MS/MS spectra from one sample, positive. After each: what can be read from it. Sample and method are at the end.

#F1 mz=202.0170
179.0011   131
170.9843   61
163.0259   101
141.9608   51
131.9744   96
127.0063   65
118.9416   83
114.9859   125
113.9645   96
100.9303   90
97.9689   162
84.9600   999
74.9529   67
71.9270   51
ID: Reads as inorganic or metal-containing ion. Elutes at 145 s.

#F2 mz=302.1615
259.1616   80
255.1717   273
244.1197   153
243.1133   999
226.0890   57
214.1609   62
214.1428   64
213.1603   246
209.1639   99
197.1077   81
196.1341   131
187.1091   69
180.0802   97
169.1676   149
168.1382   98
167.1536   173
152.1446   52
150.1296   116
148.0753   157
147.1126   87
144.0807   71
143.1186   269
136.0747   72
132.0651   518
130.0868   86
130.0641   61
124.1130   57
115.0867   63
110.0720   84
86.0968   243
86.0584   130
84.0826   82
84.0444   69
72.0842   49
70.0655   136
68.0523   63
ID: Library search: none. No formula scored well. Fragments with one fitting formula: 168.1382 C10H18NO+, 147.1126 C6H15N2O2+, 144.0807 C10H10N+, 143.1186 C7H15N2O+, 130.0868 C6H12NO2+, 115.0867 C5H11N2O+, 86.0968 C5H12N+, 84.0444 C4H6NO+, 70.0655 C4H8N+. Often a marker: 86.0968 (leucine or isoleucine immonium); isomers are possible. Elutes at 175 s.

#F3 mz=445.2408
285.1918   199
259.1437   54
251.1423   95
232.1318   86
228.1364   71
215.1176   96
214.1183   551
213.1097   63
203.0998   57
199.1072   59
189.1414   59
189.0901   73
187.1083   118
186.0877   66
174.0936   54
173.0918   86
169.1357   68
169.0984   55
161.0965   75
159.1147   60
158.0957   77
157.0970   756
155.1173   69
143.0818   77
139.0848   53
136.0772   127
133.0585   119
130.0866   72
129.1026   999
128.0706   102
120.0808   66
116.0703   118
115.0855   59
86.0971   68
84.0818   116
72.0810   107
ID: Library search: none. No formula scored well. Fragments with one fitting formula: 173.0918 C7H13N2O3+, 157.0970 C7H13N2O2+, 143.0818 C6H11N2O2+, 130.0866 C6H12NO2+, 129.1026 C6H13N2O+, 128.0706 C6H10NO2+, 120.0808 C8H10N+, 116.0703 C5H10NO2+, 86.0971 C5H12N+, 72.0810 C4H10N+. Elutes at 180 s.

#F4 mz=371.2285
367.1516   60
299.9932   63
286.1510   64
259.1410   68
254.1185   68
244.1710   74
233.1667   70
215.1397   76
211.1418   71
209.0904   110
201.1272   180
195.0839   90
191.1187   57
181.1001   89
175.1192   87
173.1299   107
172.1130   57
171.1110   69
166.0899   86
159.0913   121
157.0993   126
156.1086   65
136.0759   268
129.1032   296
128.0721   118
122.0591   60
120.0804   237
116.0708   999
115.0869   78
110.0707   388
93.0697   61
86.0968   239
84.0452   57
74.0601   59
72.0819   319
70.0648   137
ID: Ion C17H31N4O5+, likely [M+H]+ of C17H30N4O5; structure open. A better scan would help confirm this. Elutes at 205 s.
Assigned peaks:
- m/z 70.0648 C4H8N+
- m/z 74.0601 C3H8NO+
- m/z 84.0452 C4H6NO+
- m/z 86.0968 C5H12N+
- m/z 93.0697 C7H9+
- m/z 110.0707 C5H8N3+
- m/z 115.0869 C5H11N2O+
- m/z 116.0708 C5H10NO2+
- m/z 120.0804 C8H10N+
- m/z 129.1032 C6H13N2O+
- m/z 136.0759 C8H10NO+
- m/z 159.0913 C10H11N2+
- m/z 172.1130 C12H14N+
- m/z 175.1192 C6H15N4O2+
- m/z 191.1187 C11H15N2O+
- m/z 201.1272 C14H17O+
- m/z 215.1397 C10H19N2O3+
- m/z 259.1410 C10H19N4O4+
Chance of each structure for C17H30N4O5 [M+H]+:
- CC(C)C(NC(=O)CN)C(=O)NC(C(=O)N1CCCC1C(=O)O)C(C)C (in silico), p=0.15
- none of these, p=0.85

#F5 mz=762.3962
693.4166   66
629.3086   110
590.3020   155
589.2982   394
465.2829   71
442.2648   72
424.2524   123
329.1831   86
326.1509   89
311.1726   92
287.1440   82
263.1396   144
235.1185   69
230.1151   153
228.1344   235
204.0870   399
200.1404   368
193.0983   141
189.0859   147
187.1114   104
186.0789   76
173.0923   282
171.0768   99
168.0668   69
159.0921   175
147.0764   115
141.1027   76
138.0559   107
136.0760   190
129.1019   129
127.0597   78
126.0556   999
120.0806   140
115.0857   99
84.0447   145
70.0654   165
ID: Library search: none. No formula scored well. Fragments with one fitting formula: 173.0923 C7H13N2O3+, 171.0768 C7H11N2O3+, 159.0921 C10H11N2+, 147.0764 C5H11N2O3+, 141.1027 C7H13N2O+, 136.0760 C8H10NO+, 126.0556 C6H8NO2+, 120.0806 C8H10N+, 84.0447 C4H6NO+, 70.0654 C4H8N+. Often a marker: 159.0921 (tryptophan immonium), 136.0760 (tyrosine immonium), 70.0654 (proline immonium); isomers are possible. Elutes at 246 s.

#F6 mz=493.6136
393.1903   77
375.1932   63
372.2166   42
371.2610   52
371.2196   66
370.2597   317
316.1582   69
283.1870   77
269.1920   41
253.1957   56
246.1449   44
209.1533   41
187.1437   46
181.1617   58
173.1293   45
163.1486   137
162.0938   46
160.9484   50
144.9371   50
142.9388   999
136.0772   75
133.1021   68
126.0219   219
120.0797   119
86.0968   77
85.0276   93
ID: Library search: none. No formula scored well. Fragments with one fitting formula: 163.1486 C12H19+, 86.0968 C5H12N+. Elutes at 255 s.

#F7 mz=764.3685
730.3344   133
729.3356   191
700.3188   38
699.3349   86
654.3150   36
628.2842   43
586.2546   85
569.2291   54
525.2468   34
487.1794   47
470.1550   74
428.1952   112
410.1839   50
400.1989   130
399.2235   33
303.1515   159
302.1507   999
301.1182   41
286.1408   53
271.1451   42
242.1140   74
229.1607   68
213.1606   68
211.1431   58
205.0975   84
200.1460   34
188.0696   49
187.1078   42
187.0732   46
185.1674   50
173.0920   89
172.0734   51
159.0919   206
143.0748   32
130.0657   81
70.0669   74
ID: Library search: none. No formula scored well. Fragments with one fitting formula: 173.0920 C7H13N2O3+, 159.0919 C10H11N2+, 130.0657 C9H8N+. Often a marker: 159.0919 (tryptophan immonium); isomers are possible. Elutes at 269 s.

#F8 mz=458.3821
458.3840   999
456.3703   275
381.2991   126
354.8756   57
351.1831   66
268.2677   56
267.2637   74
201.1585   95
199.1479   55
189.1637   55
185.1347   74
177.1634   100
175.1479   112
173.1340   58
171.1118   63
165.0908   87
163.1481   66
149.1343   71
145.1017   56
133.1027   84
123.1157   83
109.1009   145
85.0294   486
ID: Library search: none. No formula scored well. Fragments with one fitting formula: 163.1481 C12H19+, 145.1017 C11H13+, 109.1009 C8H13+. Elutes at 376 s.

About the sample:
Sample origin: Acinonyx jubatus
Instrument: maXis
Health: healthy
Material: feces
Treatment: diet change to new meat diet
Method: C18 positive ESI maXis
Time: DAY 4
Dataset: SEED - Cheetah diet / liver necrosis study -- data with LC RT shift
